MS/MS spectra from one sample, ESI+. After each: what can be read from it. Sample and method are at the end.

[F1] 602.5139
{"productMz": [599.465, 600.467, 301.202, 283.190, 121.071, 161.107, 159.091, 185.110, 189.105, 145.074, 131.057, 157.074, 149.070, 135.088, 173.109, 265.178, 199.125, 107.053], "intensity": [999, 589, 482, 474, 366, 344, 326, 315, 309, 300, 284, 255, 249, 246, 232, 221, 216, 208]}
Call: By mass alone: 161.107 C10H13N2+, 159.091 C10H11N2+. RT 621 s.

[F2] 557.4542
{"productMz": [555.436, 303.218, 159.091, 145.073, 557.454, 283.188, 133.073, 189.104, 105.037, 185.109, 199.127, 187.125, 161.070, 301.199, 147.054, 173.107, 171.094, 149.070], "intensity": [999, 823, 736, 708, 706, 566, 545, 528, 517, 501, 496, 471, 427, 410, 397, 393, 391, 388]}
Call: By mass alone: 173.107 C11H13N2+, 159.091 C10H11N2+. RT 622 s.

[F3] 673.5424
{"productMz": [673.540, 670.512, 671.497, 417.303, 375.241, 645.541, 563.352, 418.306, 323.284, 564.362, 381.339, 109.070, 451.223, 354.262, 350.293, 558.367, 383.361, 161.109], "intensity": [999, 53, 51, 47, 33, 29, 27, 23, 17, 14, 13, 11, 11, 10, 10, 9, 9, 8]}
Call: Ion formula probably C42H73O6+. RT 628 s.

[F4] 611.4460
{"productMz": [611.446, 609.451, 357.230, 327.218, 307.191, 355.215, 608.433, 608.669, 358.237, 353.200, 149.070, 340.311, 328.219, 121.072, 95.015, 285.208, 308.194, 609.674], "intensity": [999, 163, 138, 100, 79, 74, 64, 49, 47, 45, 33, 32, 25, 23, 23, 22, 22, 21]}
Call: Not annotated. RT 629 s.

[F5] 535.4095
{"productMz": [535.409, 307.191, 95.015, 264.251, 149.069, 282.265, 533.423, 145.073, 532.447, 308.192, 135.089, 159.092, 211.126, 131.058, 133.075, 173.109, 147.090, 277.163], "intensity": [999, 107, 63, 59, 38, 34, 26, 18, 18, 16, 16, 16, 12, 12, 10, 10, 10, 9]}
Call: By mass alone: 159.092 C10H11N2+. RT 632 s.

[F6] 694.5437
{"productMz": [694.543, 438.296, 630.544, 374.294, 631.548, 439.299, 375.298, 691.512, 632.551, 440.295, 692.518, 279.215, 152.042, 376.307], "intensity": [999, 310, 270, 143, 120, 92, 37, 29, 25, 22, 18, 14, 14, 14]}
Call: Likely inorganic or metal-containing ion. A better scan would help confirm this. Confidence 0.78. RT 642 s.

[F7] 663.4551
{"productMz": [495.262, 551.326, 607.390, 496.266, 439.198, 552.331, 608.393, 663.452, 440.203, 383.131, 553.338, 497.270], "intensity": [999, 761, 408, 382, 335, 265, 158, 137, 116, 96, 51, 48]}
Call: Composition C42H64O4P+; not identified further. A better scan would help confirm this. RT 662 s.

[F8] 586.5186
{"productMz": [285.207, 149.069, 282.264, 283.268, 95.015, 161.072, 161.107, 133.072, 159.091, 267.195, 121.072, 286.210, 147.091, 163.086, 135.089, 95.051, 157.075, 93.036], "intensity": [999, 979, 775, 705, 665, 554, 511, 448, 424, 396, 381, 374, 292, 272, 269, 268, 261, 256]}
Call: By mass alone: 161.107 C10H13N2+, 159.091 C10H11N2+. RT 666 s.

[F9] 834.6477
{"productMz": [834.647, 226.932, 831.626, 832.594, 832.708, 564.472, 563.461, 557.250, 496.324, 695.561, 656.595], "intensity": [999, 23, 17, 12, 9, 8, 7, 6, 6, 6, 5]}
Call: Ion formula probably C47H89NNaO9+. Another ion of the same compound would help confirm this. RT 674 s.

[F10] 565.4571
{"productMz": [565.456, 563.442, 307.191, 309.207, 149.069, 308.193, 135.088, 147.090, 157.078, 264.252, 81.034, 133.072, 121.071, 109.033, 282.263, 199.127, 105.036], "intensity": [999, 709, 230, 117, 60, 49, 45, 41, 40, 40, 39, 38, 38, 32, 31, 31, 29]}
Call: By mass alone: 81.034 C5H5O+. Formula candidates: C33H61N2O5+ (43% of fragment height). RT 681 s.

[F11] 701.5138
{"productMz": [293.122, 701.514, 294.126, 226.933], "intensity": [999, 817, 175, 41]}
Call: Formula candidates: C39H74O8P+ (80% of fragment height). The first would be C39H73O8P as [M+H]+. RT 726 s.

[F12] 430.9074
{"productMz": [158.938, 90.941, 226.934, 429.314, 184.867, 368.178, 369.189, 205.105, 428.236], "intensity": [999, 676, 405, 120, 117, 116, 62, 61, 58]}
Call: Likely inorganic or metal-containing ion. Confidence 0.80. RT 727 s.

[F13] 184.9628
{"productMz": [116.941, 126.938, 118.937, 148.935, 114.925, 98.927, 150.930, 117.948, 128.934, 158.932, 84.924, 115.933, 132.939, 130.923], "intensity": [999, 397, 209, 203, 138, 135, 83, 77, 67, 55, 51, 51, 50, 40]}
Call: Likely inorganic or metal-containing ion. Confidence 0.80. RT 738 s.

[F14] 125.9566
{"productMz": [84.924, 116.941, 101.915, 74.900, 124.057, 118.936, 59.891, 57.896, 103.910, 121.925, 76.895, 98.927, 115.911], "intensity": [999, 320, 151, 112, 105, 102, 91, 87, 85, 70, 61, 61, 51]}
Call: Likely inorganic or metal-containing ion. Confidence 0.80. RT 740 s.

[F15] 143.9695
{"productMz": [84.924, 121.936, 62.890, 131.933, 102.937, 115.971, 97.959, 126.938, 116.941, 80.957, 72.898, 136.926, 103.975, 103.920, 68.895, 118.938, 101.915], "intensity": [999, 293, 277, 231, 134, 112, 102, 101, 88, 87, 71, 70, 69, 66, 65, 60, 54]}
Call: Likely inorganic or metal-containing ion. Confidence 0.80. RT 741 s.

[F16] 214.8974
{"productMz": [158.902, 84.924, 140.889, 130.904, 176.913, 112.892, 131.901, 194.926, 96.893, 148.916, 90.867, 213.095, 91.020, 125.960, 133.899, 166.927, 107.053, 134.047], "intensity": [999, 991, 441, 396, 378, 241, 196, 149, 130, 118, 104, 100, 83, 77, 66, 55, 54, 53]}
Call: Likely inorganic or metal-containing ion. Confidence 0.80. RT 742 s.

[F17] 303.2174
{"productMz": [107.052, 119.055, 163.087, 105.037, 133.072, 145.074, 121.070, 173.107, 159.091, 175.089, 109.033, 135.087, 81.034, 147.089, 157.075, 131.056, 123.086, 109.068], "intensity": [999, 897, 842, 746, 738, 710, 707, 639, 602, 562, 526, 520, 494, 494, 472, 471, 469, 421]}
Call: By mass alone: 173.107 C11H13N2+, 81.034 C5H5O+. RT 751 s.

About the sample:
Organism: Sarcophyton glaucum
Mass spectrometer: maXis
Run details: material: soft coral crude extract; latitude and longitude as deposited: 7.08 N, 134.26 E; method: C18 reverse phase, ESI positive, maXis; strain: S. glaucum clade F; setting: Turtle Cove; extract: dichloromethane-methanol (1:1)
Dataset: Sarcophyton coral samples from Palau
